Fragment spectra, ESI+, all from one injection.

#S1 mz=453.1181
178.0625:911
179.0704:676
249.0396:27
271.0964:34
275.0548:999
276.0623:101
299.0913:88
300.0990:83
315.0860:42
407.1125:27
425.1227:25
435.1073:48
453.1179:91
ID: Likely formula C24H20O9 ([M+H]+, ion C24H21O9+). Observed at 34.1 min.
Peak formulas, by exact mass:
  453.1179: precursor
  435.1073: C24H19O8+
  299.0913: C17H15O5+
  179.0704: C10H11O3+
  178.0625: C10H10O3+•

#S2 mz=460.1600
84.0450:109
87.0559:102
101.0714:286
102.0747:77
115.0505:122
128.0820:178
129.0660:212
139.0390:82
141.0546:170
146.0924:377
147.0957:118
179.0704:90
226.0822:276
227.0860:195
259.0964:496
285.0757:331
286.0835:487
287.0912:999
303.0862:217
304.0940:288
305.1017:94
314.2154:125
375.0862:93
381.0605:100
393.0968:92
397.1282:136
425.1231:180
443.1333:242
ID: Likely formula C23H22O9 ([M+NH4]+, ion C23H26NO9+). Observed at 34.1 min.

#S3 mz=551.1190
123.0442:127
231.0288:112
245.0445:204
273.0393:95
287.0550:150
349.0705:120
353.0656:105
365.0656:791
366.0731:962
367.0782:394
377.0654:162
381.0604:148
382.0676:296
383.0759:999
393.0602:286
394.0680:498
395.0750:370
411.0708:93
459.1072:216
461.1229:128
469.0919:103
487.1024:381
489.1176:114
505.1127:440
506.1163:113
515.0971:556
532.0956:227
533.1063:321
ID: Likely formula C28H22O12 ([M+H]+, ion C28H23O12+). Observed at 34.1 min.

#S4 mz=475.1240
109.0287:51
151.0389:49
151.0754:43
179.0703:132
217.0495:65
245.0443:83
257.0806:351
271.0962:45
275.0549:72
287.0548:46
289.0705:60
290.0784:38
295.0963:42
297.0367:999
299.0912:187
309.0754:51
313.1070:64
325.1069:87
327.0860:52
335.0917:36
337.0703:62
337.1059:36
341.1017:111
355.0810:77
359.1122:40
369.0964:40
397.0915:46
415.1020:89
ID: Best ion formula, uncertain: C23H23O11+. Observed at 34.2 min.

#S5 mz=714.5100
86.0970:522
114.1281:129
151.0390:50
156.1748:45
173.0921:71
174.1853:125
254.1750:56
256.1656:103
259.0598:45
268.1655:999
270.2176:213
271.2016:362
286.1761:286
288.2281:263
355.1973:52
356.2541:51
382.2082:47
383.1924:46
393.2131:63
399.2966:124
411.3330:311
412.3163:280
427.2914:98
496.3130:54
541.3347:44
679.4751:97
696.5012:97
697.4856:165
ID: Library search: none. Formula: undetermined. Losses from the precursor: NH3 to 697.4856. Fragments with one fitting formula: 174.1853 C10H24NO+, 173.0921 C7H13N2O3+, 151.0390 C8H7O3+, 114.1281 C7H16N+, 86.0970 C5H12N+. Observed at 34.2 min.

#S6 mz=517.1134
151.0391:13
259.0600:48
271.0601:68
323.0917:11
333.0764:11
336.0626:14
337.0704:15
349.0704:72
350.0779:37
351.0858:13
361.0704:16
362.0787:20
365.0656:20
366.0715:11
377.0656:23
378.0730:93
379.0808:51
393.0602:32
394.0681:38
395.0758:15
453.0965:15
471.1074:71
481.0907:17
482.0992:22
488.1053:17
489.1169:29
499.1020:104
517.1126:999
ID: Likely formula C28H20O10 ([M+H]+, ion C28H21O10+). Observed at 34.2 min.

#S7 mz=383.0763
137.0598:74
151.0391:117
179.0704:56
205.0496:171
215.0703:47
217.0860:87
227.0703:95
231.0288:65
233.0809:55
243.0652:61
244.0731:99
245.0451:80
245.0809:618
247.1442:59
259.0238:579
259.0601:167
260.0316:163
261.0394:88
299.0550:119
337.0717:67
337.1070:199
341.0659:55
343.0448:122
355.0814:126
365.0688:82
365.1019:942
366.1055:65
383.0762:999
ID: Best ion formula, uncertain: C20H15O8+. Observed at 34.3 min.

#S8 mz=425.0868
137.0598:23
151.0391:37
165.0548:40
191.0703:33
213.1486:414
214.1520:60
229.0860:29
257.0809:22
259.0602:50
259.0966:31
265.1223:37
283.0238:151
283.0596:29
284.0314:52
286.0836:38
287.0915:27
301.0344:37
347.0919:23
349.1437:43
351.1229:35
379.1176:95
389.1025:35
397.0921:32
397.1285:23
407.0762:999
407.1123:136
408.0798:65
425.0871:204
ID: Likely formula C22H16O9 ([M+H]+, ion C22H17O9+). Observed at 34.3 min.
Peak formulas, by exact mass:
  425.0871: precursor
  407.0762: C22H15O8+
  259.0602: C14H11O5+

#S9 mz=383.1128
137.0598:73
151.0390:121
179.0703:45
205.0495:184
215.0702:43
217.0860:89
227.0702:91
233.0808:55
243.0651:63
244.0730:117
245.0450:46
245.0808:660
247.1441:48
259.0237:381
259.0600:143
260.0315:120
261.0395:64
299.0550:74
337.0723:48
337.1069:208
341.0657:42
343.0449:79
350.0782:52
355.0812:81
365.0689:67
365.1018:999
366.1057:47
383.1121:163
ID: Likely formula C21H18O7 ([M+H]+, ion C21H19O7+). Observed at 34.3 min.
Peak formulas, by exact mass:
  383.1121: precursor
  355.0812: C19H15O7+
  341.0657: C18H13O7+
  337.0723: C19H13O6+
  299.0550: C16H11O6+
  261.0395: C13H9O6+
  260.0315: C13H8O6+•
  259.0600: C14H11O5+
  259.0237: C13H7O6+
  245.0808: C14H13O4+
  245.0450: C13H9O5+
  244.0730: C14H12O4+•
  243.0651: C14H11O4+
  233.0808: C13H13O4+
  227.0702: C14H11O3+
  217.0860: C13H13O3+
  215.0702: C13H11O3+
  205.0495: C11H9O4+
  179.0703: C10H11O3+
  151.0390: C8H7O3+
  137.0598: C8H9O2+

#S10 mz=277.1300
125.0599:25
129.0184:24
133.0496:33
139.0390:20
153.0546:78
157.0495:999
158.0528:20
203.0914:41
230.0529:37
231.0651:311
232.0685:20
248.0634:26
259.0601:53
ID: [M+H]+ of C12H20O7; a weak lead is Triethyl citrate, CCOC(=O)CC(O)(CC(=O)OCC)C(=O)OCC or something close to it. Observed at 34.4 min.
Peak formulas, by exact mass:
  203.0914: C9H15O5+
  157.0495: C7H9O4+
Candidates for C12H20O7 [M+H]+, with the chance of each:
  42% Triethyl citrate, CCOC(=O)CC(O)(CC(=O)OCC)C(=O)OCC
  58% none of these

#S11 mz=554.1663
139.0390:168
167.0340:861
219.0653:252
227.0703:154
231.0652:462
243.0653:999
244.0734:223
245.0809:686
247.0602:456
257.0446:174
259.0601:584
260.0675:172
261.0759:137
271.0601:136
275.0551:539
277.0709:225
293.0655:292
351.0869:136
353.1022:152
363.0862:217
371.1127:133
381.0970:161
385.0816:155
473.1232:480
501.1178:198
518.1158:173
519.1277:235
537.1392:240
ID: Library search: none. Formula: undetermined. Losses from the precursor: C8H13NO5 to 351.0869. Fragments with one fitting formula: 139.0390 C7H7O3+. Observed at 34.4 min.

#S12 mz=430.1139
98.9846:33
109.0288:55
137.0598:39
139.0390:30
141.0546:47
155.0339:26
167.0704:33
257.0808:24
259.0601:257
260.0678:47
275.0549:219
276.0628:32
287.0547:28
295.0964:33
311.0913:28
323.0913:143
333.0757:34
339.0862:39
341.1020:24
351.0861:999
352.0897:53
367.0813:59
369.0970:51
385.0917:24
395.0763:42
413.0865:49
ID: Best ion formula, uncertain: C21H20NO9+. Observed at 34.4 min.

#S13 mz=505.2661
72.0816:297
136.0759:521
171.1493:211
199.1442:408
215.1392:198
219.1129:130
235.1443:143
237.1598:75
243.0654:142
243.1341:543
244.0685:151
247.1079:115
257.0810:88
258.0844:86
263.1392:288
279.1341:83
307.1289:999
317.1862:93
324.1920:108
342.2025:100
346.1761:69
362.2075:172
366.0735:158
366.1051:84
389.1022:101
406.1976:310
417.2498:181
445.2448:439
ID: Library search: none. Formula candidates: C25H37N4O7+ 0.18. Fragments with one fitting formula: 136.0759 C8H10NO+, 72.0816 C4H10N+. Observed at 34.5 min.

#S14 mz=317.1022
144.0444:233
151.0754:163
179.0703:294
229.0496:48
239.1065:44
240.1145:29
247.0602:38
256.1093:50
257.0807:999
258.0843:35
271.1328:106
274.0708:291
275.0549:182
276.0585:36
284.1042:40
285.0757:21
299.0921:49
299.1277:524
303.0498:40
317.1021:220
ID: Likely formula C17H16O6 ([M+H]+, ion C17H17O6+). Observed at 34.5 min.
Peak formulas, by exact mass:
  317.1021: precursor
  299.0921: C17H15O5+
  275.0549: C14H11O6+
  257.0807: C15H13O4+
  239.1065: C16H15O2+
  229.0496: C13H9O4+
  179.0703: C10H11O3+
  151.0754: C9H11O2+

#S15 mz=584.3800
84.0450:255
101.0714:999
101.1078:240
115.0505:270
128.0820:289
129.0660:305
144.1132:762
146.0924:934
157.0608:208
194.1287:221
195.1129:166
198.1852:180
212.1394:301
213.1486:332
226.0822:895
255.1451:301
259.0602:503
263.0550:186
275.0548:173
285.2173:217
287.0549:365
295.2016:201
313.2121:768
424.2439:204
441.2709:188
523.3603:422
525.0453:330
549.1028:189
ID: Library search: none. Formula: undetermined. Fragments with one fitting formula: 157.0608 C6H9N2O3+, 146.0924 C5H12N3O2+, 144.1132 C6H14N3O+, 129.0660 C5H9N2O2+, 128.0820 C5H10N3O+, 115.0505 C4H7N2O2+, 101.1078 C5H13N2+, 101.0714 C4H9N2O+, 84.0450 C4H6NO+. Observed at 34.6 min.

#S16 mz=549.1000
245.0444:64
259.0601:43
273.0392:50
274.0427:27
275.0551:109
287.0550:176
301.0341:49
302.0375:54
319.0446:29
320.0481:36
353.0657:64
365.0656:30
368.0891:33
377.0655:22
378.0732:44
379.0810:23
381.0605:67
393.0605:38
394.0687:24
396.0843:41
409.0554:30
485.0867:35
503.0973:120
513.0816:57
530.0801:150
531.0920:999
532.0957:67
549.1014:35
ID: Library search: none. Formula candidates: C24H25N2O9S2+ 0.51; C15H27N4O14P2+ 0.38. The first would be C24H24N2O9S2 as [M+H]+. Assuming C24H25N2O9S2+: fragment formulas: 531.0920 C24H23N2O8S2+, 513.0816 C24H21N2O7S2+, 503.0973 C23H23N2O7S2+, 381.0605 C20H13O8+, 302.0375 C8H16NO7S2+, 301.0341 C7H13N2O9S+, 273.0392 C6H13N2O8S+. Losses from the precursor: H2O to 531.0920, CH2O2 to 503.0973. Observed at 34.7 min.

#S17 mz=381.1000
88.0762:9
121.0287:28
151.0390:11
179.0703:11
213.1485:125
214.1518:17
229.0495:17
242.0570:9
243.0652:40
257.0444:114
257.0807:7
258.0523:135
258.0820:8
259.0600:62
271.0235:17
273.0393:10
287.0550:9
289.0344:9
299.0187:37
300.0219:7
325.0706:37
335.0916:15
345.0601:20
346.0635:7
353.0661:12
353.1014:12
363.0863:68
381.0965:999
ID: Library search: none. Formula candidates: C18H21O7S+ 0.33. Fragments with one fitting formula: 151.0390 C8H7O3+, 88.0762 C4H10NO+. Observed at 34.7 min.

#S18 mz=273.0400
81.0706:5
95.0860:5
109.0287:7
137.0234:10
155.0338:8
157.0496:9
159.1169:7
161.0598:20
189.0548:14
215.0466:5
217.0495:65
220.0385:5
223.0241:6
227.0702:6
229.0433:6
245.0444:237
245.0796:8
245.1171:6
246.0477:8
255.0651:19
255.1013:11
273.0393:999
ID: Best ion formula, uncertain: C14H9O6+. May be an in-source fragment. Observed at 34.8 min.
Peak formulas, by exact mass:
  273.0393: precursor
  245.0444: C13H9O5+
  217.0495: C12H9O4+
  189.0548: C11H9O3+
  137.0234: C7H5O3+

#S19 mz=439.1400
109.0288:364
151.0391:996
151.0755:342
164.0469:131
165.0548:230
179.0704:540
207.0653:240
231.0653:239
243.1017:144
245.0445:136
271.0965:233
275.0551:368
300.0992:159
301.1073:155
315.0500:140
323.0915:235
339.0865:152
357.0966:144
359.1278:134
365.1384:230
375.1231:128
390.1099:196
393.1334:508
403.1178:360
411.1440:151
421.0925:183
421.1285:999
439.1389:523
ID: Likely formula C24H22O8 ([M+H]+, ion C24H23O8+). Observed at 34.8 min.
Peak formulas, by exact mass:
  439.1389: precursor
  421.1285: C24H21O7+
  411.1440: C23H23O7+
  403.1178: C24H19O6+
  393.1334: C23H21O6+
  390.1099: C23H18O6+•
  375.1231: C23H19O5+
  365.1384: C22H21O5+
  359.1278: C23H19O4+
  339.0865: C19H15O6+
  323.0915: C19H15O5+
  315.0500: C16H11O7+
  301.1073: C17H17O5+
  300.0992: C17H16O5+•
  275.0551: C14H11O6+
  271.0965: C16H15O4+
  245.0445: C13H9O5+
  243.1017: C15H15O3+
  231.0653: C13H11O4+
  207.0653: C11H11O4+
  179.0704: C10H11O3+
  165.0548: C9H9O3+
  164.0469: C9H8O3+•
  151.0755: C9H11O2+
  151.0391: C8H7O3+
  109.0288: C6H5O2+

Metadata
Organism or sample type: Aspergillus nidulans
Acquired on: Q Exactive
Preparation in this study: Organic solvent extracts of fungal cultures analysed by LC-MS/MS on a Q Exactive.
Sample metadata: extract: organic solvent extract; strain: FGSC A4; genotype: rpdA knockdown
Data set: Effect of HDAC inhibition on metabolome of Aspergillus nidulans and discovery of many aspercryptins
